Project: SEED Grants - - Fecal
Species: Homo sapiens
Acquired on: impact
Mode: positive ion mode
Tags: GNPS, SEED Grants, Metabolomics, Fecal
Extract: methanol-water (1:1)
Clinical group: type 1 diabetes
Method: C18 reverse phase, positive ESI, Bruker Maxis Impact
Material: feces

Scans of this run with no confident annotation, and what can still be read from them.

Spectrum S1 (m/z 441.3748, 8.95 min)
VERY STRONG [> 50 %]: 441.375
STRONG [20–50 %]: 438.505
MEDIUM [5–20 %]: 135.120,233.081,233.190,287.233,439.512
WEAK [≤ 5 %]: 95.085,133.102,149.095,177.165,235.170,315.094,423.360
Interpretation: The ion is C30H49O2+. A better scan would help confirm this.

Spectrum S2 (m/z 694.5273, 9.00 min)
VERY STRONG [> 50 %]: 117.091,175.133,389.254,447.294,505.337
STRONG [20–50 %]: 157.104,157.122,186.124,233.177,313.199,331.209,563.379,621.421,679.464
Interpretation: Formula: undetermined. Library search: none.

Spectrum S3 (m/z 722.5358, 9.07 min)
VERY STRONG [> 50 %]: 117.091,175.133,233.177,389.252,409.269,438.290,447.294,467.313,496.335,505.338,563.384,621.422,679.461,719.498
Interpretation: Formula: undetermined. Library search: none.
